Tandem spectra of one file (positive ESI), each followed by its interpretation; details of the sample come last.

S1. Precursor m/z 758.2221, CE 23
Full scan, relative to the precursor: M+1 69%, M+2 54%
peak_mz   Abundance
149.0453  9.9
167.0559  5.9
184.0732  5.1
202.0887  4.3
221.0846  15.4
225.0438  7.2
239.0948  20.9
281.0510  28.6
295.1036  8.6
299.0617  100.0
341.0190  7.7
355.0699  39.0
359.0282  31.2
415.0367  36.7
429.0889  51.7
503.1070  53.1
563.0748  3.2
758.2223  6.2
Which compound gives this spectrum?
No annotation. Retention time: 820 s.

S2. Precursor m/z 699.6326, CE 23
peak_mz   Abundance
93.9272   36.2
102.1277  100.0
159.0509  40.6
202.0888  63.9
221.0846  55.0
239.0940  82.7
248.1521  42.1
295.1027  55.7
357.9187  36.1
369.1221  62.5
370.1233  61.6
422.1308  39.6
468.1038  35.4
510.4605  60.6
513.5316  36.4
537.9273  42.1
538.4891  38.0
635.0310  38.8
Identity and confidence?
The ion is C42H84NO6+. What was isolated is the M+1 isotope of that ion. The spectrum may be mixed. Retention time: 820 s.

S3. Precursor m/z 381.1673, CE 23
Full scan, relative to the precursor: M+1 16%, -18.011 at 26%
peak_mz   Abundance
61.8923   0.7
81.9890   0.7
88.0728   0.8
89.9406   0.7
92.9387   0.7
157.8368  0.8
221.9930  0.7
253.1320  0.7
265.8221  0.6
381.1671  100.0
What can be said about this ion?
Best ion formula, uncertain: C21H26NaO5+. Another ion of the same compound would help confirm this. Retention time: 820 s.

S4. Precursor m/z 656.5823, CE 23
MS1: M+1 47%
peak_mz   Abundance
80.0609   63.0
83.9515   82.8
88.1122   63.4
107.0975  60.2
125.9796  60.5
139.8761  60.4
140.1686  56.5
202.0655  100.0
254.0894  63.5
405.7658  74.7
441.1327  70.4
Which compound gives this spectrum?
Best ion formula, uncertain: C39H78NO6+. A better scan would help confirm this. Much of the strong signal is not assigned to this ion. Retention time: 820 s.

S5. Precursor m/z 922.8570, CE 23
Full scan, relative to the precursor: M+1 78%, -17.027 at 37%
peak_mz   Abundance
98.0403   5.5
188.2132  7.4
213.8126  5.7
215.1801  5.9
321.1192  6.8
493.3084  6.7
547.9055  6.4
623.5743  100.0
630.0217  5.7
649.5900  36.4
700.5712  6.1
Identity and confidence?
Best ion formula, uncertain: C61H112NO4+. (p = 0.51). Retention time: 821 s.
Peak formulas, by exact mass: 215.1801: C16H23+ | 623.5743: C43H75O2+ | 649.5900: C45H77O2+

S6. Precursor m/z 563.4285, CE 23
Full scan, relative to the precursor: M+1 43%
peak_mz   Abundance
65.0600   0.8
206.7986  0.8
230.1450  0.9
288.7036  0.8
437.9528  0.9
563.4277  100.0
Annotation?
Best ion formula, uncertain: C32H60NaO6+. A better scan would help confirm this. Retention time: 822 s.

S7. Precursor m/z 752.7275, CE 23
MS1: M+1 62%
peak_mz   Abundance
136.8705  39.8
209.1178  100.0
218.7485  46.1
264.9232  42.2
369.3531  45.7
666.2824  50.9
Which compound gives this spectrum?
Best ion formula, uncertain: C51H94NO2+. Much of the strong signal is not assigned to this ion. Retention time: 822 s.

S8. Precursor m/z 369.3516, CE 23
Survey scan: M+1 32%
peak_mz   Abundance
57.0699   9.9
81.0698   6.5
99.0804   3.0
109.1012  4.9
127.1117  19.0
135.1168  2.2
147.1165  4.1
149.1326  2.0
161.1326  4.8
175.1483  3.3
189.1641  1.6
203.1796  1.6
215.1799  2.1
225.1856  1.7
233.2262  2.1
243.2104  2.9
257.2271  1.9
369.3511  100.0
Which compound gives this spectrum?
The ion is C27H45+. A better scan would help confirm this. (p = 0.98). Retention time: 824 s.
Candidates, with the chance of each: Cholesterol, CC(C)CCCC(C)C1CCC2C3CC=C4CC(O)CCC4(C)C3CCC12C as [M+H-H2O]+ 0.36 | 5-beta-cholestan-3-beta,6-beta-diol, CC(C)CCCC(C)C1CCC2C3CC(O)C4CC(O)CCC4(C)C3CCC12C as [M+H-2H2O]+ 0.08 | 5beta-cholestane-3alpha,7alpha-diol, CC(C)CCCC(C)C1CCC2C3C(O)CC4CC(O)CCC4(C)C3CCC12C as [M+H-2H2O]+ 0.03 | CCCCCCC(C)C1CCC2C3CC=C4CC(O)CCC4(C)C3CCC12C as [M+H-H2O]+ 0.03 | CC(CCC(C)(C)C)C1CCC2C3CC=C4CC(O)CCC4(C)C3CCC12C as [M+H-H2O]+ 0.03 | none of these 0.47
Peak formulas, by exact mass: 57.0699: C4H9+ | 81.0698: C6H9+ | 109.1012: C8H13+ | 135.1168: C10H15+ | 147.1165: C11H15+ | 149.1326: C11H17+ | 161.1326: C12H17+ | 175.1483: C13H19+ (loss of C14H26) | 189.1641: C14H21+ (loss of C13H24) | 203.1796: C15H23+ (loss of C12H22) | 215.1799: C16H23+ (loss of C11H22) | 233.2262: C17H29+ (loss of C10H16) | 243.2104: C18H27+ (loss of C9H18) | 257.2271: C19H29+ (loss of C8H16) | 369.3511: C27H45+ (precursor)

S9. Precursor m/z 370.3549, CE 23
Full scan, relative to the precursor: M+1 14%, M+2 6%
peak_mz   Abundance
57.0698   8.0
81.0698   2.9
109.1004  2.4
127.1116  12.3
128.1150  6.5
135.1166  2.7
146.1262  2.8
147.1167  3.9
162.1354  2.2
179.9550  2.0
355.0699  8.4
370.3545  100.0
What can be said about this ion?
The ion is C27H45+. What was isolated is the M+1 isotope of that ion. Retention time: 824 s.

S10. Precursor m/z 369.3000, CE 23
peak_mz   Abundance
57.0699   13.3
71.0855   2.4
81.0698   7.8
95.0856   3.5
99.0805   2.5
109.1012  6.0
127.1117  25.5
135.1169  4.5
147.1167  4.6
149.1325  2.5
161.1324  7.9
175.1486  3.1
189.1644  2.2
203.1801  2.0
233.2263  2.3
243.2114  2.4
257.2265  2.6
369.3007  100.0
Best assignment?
Best ion formula, uncertain: C22H41O4+. May be an in-source fragment. (p = 0.76) The spectrum may be mixed. Retention time: 825 s.
Peak formulas, by exact mass: 57.0699: C4H9+ | 71.0855: C5H11+ | 81.0698: C6H9+ | 95.0856: C7H11+ | 99.0805: C6H11O+ | 109.1012: C8H13+ | 127.1117: C8H15O+ | 135.1169: C10H15+ | 147.1167: C11H15+ | 149.1325: C11H17+ | 161.1324: C12H17+ | 175.1486: C13H19+ (loss of C9H22O4) | 189.1644: C14H21+ (loss of C8H20O4) | 233.2263: C17H29+ (loss of C5H12O4) | 257.2265: C19H29+ (loss of C3H12O4) | 369.3007: C22H41O4+ (precursor)

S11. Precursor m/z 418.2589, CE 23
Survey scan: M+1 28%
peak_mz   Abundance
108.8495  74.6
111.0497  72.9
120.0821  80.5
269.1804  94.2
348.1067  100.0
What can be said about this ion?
Best ion formula, uncertain: C24H36NO5+. Another ion of the same compound would help confirm this. Retention time: 826 s.

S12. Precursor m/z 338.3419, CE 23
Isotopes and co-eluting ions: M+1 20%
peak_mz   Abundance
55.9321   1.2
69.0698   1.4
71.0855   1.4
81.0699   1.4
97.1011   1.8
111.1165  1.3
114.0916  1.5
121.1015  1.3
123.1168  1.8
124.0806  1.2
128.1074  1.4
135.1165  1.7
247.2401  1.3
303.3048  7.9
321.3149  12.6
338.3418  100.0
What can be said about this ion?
A weak lead: FA 22:1 amide, C22H43NO, [M+H]+. (p = 0.61). Retention time: 826 s.
Peak formulas, by exact mass: 69.0698: C5H9+ | 71.0855: C5H11+ | 81.0699: C6H9+ | 97.1011: C7H13+ | 111.1165: C8H15+ | 114.0916: C6H12NO+ | 121.1015: C9H13+ | 123.1168: C9H15+ | 128.1074: C7H14NO+ | 135.1165: C10H15+ | 303.3048: C22H39+ (loss of H2O + NH3) | 321.3149: C22H41O+ (loss of NH3) | 338.3418: C22H44NO+ (precursor)

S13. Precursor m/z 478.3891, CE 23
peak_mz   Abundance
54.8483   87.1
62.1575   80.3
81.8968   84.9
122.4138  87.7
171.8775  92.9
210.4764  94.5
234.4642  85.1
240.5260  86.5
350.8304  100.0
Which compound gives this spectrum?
Best ion formula, uncertain: C29H52NO4+. Much of the strong signal is not assigned to this ion. The spectrum may be mixed. Retention time: 826 s.

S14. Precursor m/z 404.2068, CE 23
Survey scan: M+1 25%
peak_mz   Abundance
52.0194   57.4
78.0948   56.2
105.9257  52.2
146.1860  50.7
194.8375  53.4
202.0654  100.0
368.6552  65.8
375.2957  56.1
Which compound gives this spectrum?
Best ion formula, uncertain: C22H30NO6+. Much of the strong signal is not assigned to this ion. Retention time: 826 s.

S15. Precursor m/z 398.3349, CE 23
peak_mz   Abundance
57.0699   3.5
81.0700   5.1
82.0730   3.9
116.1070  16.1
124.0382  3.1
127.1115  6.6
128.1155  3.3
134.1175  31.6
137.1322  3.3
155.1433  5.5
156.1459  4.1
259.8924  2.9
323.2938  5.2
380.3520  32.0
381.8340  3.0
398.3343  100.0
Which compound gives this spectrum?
The ion is C24H45O4+. What was isolated is the M+1 isotope of that ion. The spectrum may be mixed. Retention time: 827 s.

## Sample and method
Source: Homo sapiens
Mass spectrometer: Thermo Orbitrap Exploris 240
Study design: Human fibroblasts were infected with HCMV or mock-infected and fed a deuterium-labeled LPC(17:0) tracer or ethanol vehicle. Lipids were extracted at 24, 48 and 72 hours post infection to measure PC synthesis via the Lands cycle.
Strain: HFF-hTERT fibroblasts
Material: cultured fibroblast cells
Treatment: mock infection
Time: 24 hours post infection
Study: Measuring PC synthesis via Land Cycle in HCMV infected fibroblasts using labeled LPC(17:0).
